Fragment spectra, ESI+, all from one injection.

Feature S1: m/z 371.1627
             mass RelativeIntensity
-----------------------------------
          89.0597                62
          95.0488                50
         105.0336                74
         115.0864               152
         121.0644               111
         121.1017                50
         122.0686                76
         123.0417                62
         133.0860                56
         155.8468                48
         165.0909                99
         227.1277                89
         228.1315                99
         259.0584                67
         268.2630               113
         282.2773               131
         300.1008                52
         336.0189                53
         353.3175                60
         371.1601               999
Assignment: Reads as siloxane background ion. A better scan would help confirm this. Confidence 0.93. RT = 647 s

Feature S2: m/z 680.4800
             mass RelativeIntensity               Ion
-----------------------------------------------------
         161.0593                23
         217.1235                27
         327.0777               148      C18H16O4P+
         383.1411               310      C22H24O4P+
         439.2030               605      C26H32O4P+
         495.2661               999      C30H40O4P+
         551.3287               529      C34H48O4P+
         607.3913               523      C38H56O4P+
         663.4528               302      C42H64O4P+
Assignment: Likely Tris(2,4-di-tert-butylphenyl)phosphate, CC(C)(C)c1ccc(OP(=O)(Oc2ccc(C(C)(C)C)cc2C(C)(C)C)Oc2ccc(C(C)(C)C)cc2C(C)(C)C)c(C(C)(C)C)c1 (C42H63O4P, [M+NH4]+). Likely class: Organic phosphoric acids and derivatives. Confidence 0.84. RT = 651 s.
Candidates for C42H63O4P [M+NH4]+, with the chance of each: Tris(2,4-di-tert-butylphenyl)phosphate, CC(C)(C)c1ccc(OP(=O)(Oc2ccc(C(C)(C)C)cc2C(C)(C)C)Oc2ccc(C(C)(C)C)cc2C(C)(C)C)c(C(C)(C)C)c1 0.84 | other 0.16

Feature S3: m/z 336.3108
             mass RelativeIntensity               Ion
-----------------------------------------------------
          81.0700                72           C6H9+
          83.0856                62          C6H11+
          85.1013               193          C6H13+
          89.0598               999
          95.0855                82          C7H11+
          97.1012                63          C7H13+
         107.0703                65        C4H11O3+
         107.0855                22
         109.1012                52          C8H13+
         111.1169                30
         121.1012                25
         123.1168                29
         130.0864                31
         133.0859               285
         151.0965               619        C6H15O4+
         257.2472                23
         301.2894                32
         319.2830               194
Assignment: Likely Triethylene Glycol Monododecyl Ether, CCCCCCCCCCCCOCCOCCOCCO or a close isomer (C18H38O4, [M+NH4]+). Likely class: Organooxygen compounds. Confidence 0.71. RT = 656 s.
Candidates for C18H38O4 [M+NH4]+, with the chance of each: Triethylene Glycol Monododecyl Ether, CCCCCCCCCCCCOCCOCCOCCO 0.71 | 2-[2-[2-(10-methylundecoxy)ethoxy]ethoxy]ethanol, CC(C)CCCCCCCCCOCCOCCOCCO 0.06 | 2-[2-[2-(3-methylundecoxy)ethoxy]ethoxy]ethanol, CCCCCCCCC(C)CCOCCOCCOCCO 0.05 | 2-[2-[2-(9-methylundecoxy)ethoxy]ethoxy]ethanol, CCC(C)CCCCCCCCOCCOCCOCCO 0.04 | 2-[2-[2-(5-methylundecoxy)ethoxy]ethoxy]ethanol, CCCCCCC(C)CCCCOCCOCCOCCO 0.03 | other 0.11

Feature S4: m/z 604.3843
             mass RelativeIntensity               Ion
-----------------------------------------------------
          87.0441               382         C4H7O2+
          89.0598                45
         121.0648               209          C8H9O+
         163.0755               123       C10H11O2+
         177.1274               999        C12H17O+
         207.1016               679       C12H15O3+
         219.1382               102       C14H19O2+
         263.1643               703       C16H23O3+
Assignment: Likely Cc1cc(CCC(=O)OCCOCCOCCOC(=O)CCc2cc(C)c(O)c(C(C)(C)C)c2)cc(C(C)(C)C)c1O (C34H50O8, [M+NH4]+). Likely class: Benzene and substituted derivatives. Confidence 0.84. RT = 648 s.
Candidates for C34H50O8 [M+NH4]+, with the chance of each: Cc1cc(CCC(=O)OCCOCCOCCOC(=O)CCc2cc(C)c(O)c(C(C)(C)C)c2)cc(C(C)(C)C)c1O 0.84 | other 0.16

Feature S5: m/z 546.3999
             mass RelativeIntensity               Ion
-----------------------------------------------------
          75.0210                24
          85.1013               250          C6H13+
          87.0442                99         C4H7O2+
          89.0598               999
          91.0539                33
          93.0700                40
          95.0858                37
         107.0705                25
         109.1013                29
         121.0647               297          C8H9O+
         121.1017                28
         130.0864                25
         131.0707                28
         133.0859               740
         135.0801                33
         147.0807                89        C10H11O+
         149.0963                59        C10H13O+
         157.9690                24
         163.1121                25
         165.0909               264       C10H13O2+
         177.1127               181
         177.1272                35
         187.0756                21
         193.1225                23
         209.1179               124       C12H17O3+
         221.1392                33
         247.2061               307        C17H27O+
         273.2221                32
         291.2322               380       C19H31O2+
         315.1812                56       C16H27O6+
         335.2589                65
         359.2068                23
         403.2336               210       C20H35O8+
         528.4709                51
         529.3730               249       C29H53O8+
         546.4035                40 C29H56NO8+ (precursor)
Assignment: [M+NH4]+ of C29H52O8; a weak lead is CCCCCCCCCc1ccc(OCCOCCOCCOCCOCCOCCOCCO)cc1 or something close to it. Likely class: Benzene and substituted derivatives. Confidence 0.52. RT = 643 s.
Candidates for C29H52O8 [M+NH4]+, with the chance of each: CCCCCCCCCc1ccc(OCCOCCOCCOCCOCCOCCOCCO)cc1 0.22 | CCCCCCC(C)(C)c1ccc(OCCOCCOCCOCCOCCOCCOCCO)cc1 0.18 | other 0.60

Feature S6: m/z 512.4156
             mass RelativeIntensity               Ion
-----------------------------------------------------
          83.0856                20
          85.1013               178          C6H13+
          87.0441                45         C4H7O2+
          89.0598               999         C4H9O2+
          97.1012                42          C7H13+
          99.1168                23
         107.0702                24
         111.1167                36
         117.0909                64        C6H13O2+
         130.0861                33
         133.0859               592        C6H13O3+
         177.1121               195        C8H17O4+
         213.2213                21
         221.1385                27
         239.1494                22
         256.2638                48       C16H34NO+
         257.2477                93       C16H33O2+
         283.1754                24
         283.2637                45
         301.2742                44
         327.2015                80       C14H31O8+
         495.3889               133       C26H55O8+
Assignment: Likely Dodecylheptaglycol, CCCCCCCCCCCCOCCOCCOCCOCCOCCOCCOCCO or a close isomer (C26H54O8, [M+NH4]+). Confidence 0.70. RT = 653 s.
Candidates for C26H54O8 [M+NH4]+, with the chance of each: Dodecylheptaglycol, CCCCCCCCCCCCOCCOCCOCCOCCOCCOCCOCCO 0.70 | other 0.30

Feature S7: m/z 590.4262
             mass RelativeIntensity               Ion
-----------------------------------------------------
          85.1013               247          C6H13+
          87.0442                67         C4H7O2+
          89.0597               999
         121.0646               253          C8H9O+
         131.0705                75        C6H11O3+
         133.0858               604
         147.0809               106        C10H11O+
         149.0966               115        C10H13O+
         163.1124                61        C11H15O+
         165.0914               161       C10H13O2+
         177.1121               167
         209.1180                71       C12H17O3+
         247.2058               238        C17H27O+
         291.2324               304       C19H31O2+
         315.9023                57
         335.2602                57
         447.2592                72       C22H39O9+
         573.3990               137       C31H57O9+
Assignment: [M+NH4]+ of C31H56O9; a weak lead is CCCCCCCCCc1ccc(OCCOCCOCCOCCOCCOCCOCCOCCO)cc1 or something close to it. Confidence 0.52. RT = 643 s.
Candidates for C31H56O9 [M+NH4]+, with the chance of each: CCCCCCCCCc1ccc(OCCOCCOCCOCCOCCOCCOCCOCCO)cc1 0.30 | CCCCCCC(C)(C)c1ccc(OCCOCCOCCOCCOCCOCCOCCOCCO)cc1 0.20 | other 0.50

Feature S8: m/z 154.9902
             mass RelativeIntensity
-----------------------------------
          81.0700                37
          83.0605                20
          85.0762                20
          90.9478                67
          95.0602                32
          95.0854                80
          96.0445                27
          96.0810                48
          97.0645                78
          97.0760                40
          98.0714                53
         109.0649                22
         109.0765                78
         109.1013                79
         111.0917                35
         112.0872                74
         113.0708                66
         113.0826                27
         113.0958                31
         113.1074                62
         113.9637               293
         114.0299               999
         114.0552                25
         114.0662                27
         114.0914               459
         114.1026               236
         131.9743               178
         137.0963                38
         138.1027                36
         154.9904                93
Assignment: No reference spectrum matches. No formula scored well. RT = 652 s

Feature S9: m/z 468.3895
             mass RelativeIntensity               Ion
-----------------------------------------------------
          85.1013               190          C6H13+
          87.0443                27
          89.0598               999
          97.1012                41          C7H13+
          99.1168                34
         107.0703                27
         111.1170                26
         117.0910                39
         130.0864                28
         133.0859               526
         177.1122               150
         195.1230                28
         239.1494                25
         257.2473                62       C16H33O2+
         283.1752               125       C12H27O7+
         301.2746                27
         451.3627               183       C24H51O7+
Assignment: Likely formula C24H50O7 ([M+NH4]+, ion C24H54NO7+). Likely class: Organooxygen compounds. Confidence 0.82. RT = 654 s.
Candidates for C24H50O7 [M+NH4]+, with the chance of each: Hexaethylene glycol monododecyl ether, CCCCCCCCCCCCOCCOCCOCCOCCOCCOCCO 0.38 | CCCCCCCCCCC(C)OCCOCCOCCOCCOCCOCCO (in silico) 0.05 | other 0.57

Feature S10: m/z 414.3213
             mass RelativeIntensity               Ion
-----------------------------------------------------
          81.0696                20
          85.1013               223          C6H13+
          89.0598               440
          93.0701                48           C7H9+
          95.0491                25
          95.0856                21
         109.1012                42          C8H13+
         121.0648               632          C8H9O+
         123.0807                21
         133.0860               225
         139.0754                20
         147.0805                46        C10H11O+
         165.0911               465       C10H13O2+
         177.1122                73
         183.1019                31
         209.1174               150       C12H17O3+
         227.1269                31
         247.2062                56
         271.1541               999       C14H23O5+
         291.2319                58
         373.1662                79
         396.4191                25
         397.2961                95       C23H41O5+
Assignment: Likely formula C23H40O5 ([M+NH4]+, ion C23H44NO5+). Confidence 0.99. RT = 645 s.
Candidates for C23H40O5 [M+NH4]+, with the chance of each: CCCCCCC(C)(C)c1ccc(OCCOCCOCCOCCO)cc1 0.30 | other 0.70

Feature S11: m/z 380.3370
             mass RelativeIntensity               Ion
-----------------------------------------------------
          85.1013               168          C6H13+
          89.0598               999
          97.1011                28
         107.0703                75        C4H11O3+
         111.1170                20
         130.0863                31
         133.0859               403
         151.0966                60        C6H15O4+
         177.1122                98
         195.1227               340        C8H19O5+
         257.2477                35
         363.3105               372       C20H43O5+
Assignment: Likely 3,6,9,12-Tetraoxatetracosan-1-ol, CCCCCCCCCCCCOCCOCCOCCOCCO or a close isomer (C20H42O5, [M+NH4]+). Confidence 0.83. RT = 655 s.
Candidates for C20H42O5 [M+NH4]+, with the chance of each: 3,6,9,12-Tetraoxatetracosan-1-ol, CCCCCCCCCCCCOCCOCCOCCOCCO 0.83 | 2-[2-[2-[2-(3-methylundecoxy)ethoxy]ethoxy]ethoxy]ethanol, CCCCCCCCC(C)CCOCCOCCOCCOCCO 0.06 | other 0.11

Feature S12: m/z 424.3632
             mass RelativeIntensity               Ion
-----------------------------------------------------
          83.0857                21
          85.1013               187          C6H13+
          89.0597               999
          97.1013                32
          99.1168                27
         107.0702                39
         111.1168                22
         117.0909                23
         130.0863                36
         133.0859               523
         151.0965                45        C6H15O4+
         177.1121               109
         195.1225                29
         239.1490               180       C10H23O6+
         257.2475                52
         301.2742                24
         407.3369               248       C22H47O6+
Assignment: Likely Laureth-5, CCCCCCCCCCCCOCCOCCOCCOCCOCCO or a close isomer (C22H46O6, [M+NH4]+). Likely class: Organooxygen compounds. Confidence 0.82. RT = 655 s.
Candidates for C22H46O6 [M+NH4]+, with the chance of each: Laureth-5, CCCCCCCCCCCCOCCOCCOCCOCCOCCO 0.82 | other 0.18

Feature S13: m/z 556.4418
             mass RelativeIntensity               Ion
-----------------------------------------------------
          85.1013               187          C6H13+
          87.0442                49         C4H7O2+
          89.0598               999         C4H9O2+
          97.1011                46          C7H13+
          99.1169                42          C7H15+
         107.0703                29
         111.1168                27
         113.1325                20
         117.0908                59        C6H13O2+
         130.0862                30
         133.0860               536        C6H13O3+
         177.1123               175        C8H17O4+
         213.2216                21
         221.1384                23
         257.2487                66
         283.1748                20
         301.2744                42       C18H37O3+
         371.2276                43       C16H35O9+
         539.4149                96       C28H59O9+
Assignment: [M+NH4]+ of C28H58O9; a weak lead is Octaethylene glycol monododecyl ether, CCCCCCCCCCCCOCCOCCOCCOCCOCCOCCOCCOCCO or something close to it. Confidence 0.58. RT = 652 s.
Candidates for C28H58O9 [M+NH4]+, with the chance of each: Octaethylene glycol monododecyl ether, CCCCCCCCCCCCOCCOCCOCCOCCOCCOCCOCCOCCO 0.58 | other 0.42

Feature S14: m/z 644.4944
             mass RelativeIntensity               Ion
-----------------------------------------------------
          83.0854                22
          85.1012               161          C6H13+
          87.0441                69         C4H7O2+
          89.0598               999         C4H9O2+
          97.1011                35
          99.1169                24
         117.0909                69        C6H13O2+
         130.0862                45
         133.0859               536        C6H13O3+
         169.1956                24
         177.1127               161        C8H17O4+
         222.8075                24
         257.2485                51       C16H33O2+
         283.1748                23
         301.2739                24
         606.8443                21
         627.4710                39
         644.4894                21 C32H70NO11+ (precursor)
Assignment: [M+NH4]+ of C32H66O11; a weak lead is CCCCCCCCCCCCOCCOCCOCCOCCOCCOCCOCCOCCOCCOCCO or something close to it. Confidence 0.67. RT = 651 s.
Candidates for C32H66O11 [M+NH4]+, with the chance of each: CCCCCCCCCCCCOCCOCCOCCOCCOCCOCCOCCOCCOCCOCCO 0.67 | CC(C)CC(C)CC(CC(C)C)OCCOCCOCCOCCOCCOCCOCCOCCOCCOCCO 0.03 | other 0.30

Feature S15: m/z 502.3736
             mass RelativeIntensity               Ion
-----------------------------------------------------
          85.1013               239          C6H13+
          87.0442                81         C4H7O2+
          89.0598               999
          91.0544                22
          93.0700                89           C7H9+
         105.0708                31
         119.0487                26
         121.0648               491          C8H9O+
         123.0799                39
         133.0859               578
         135.0808                51         C9H11O+
         147.0805               105        C10H11O+
         149.0960                35
         165.0913               420       C10H13O2+
         177.1122               198
         191.1062                28
         193.1237                27
         209.1168               140       C12H17O3+
         247.2056               243        C17H27O+
         271.1539                39
         291.2321               392
         315.1825                35
         317.2213                33
         335.2590                36
         359.2060               417       C18H31O7+
         359.2465                45
         485.3479               222       C27H49O7+
Assignment: [M+NH4]+ of C27H48O7; a weak lead is CCCCCCCCCc1ccc(OCCOCCOCCOCCOCCOCCO)cc1 or something close to it. Likely class: Benzene and substituted derivatives. Confidence 0.51. RT = 644 s.
Candidates for C27H48O7 [M+NH4]+, with the chance of each: CCCCCCC(C)(C)c1ccc(OCCOCCOCCOCCOCCOCCO)cc1 0.21 | CCCCCCCCCc1ccc(OCCOCCOCCOCCOCCOCCO)cc1 0.14 | other 0.65

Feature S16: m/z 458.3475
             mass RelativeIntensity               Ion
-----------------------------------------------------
          77.0131                21
          85.1013               280          C6H13+
          87.0443                49         C4H7O2+
          89.0598               854
          91.0544                24
          93.0701                99           C7H9+
          95.0490                35
          95.0856                29
         101.9770                22
         107.0706                24
         119.0497                29
         119.0852                31
         121.0648               678          C8H9O+
         123.0800                32
         130.0867                36
         133.0859               651
         135.0799                36
         147.0804                72        C10H11O+
         149.0957                28
         165.0912               576       C10H13O2+
         177.1121               100
         193.1233                24
         209.1171               238       C12H17O3+
         227.1278                43       C12H19O4+
         247.2062               195        C17H27O+
         271.1543                26
         291.2323               245
         315.1804               999       C16H27O6+
         381.4473                22
         441.3204               322       C25H45O6+
         445.0870                23
Assignment: [M+NH4]+ of C25H44O6; a weak lead is CCCCCCCCCc1ccc(OCCOCCOCCOCCOCCO)cc1 or something close to it. Likely class: Benzene and substituted derivatives. Confidence 0.51. RT = 644 s.
Candidates for C25H44O6 [M+NH4]+, with the chance of each: CCCCCCC(C)(C)c1ccc(OCCOCCOCCOCCOCCO)cc1 0.28 | CCCCCCCCCc1ccc(OCCOCCOCCOCCOCCO)cc1 0.14 | other 0.58

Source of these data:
Source given for the study: environmental samples
Mass spectrometer: Q Exactive
Preparation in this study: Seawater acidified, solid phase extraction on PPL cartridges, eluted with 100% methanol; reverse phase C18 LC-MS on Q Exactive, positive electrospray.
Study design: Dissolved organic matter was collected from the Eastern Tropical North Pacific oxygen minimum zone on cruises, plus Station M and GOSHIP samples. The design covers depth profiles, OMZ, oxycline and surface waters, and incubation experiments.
Extract: solid phase extraction (PPL), methanol
Method: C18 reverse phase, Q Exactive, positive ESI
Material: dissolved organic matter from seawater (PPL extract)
Title: Lab ETNP 2017 and 2018
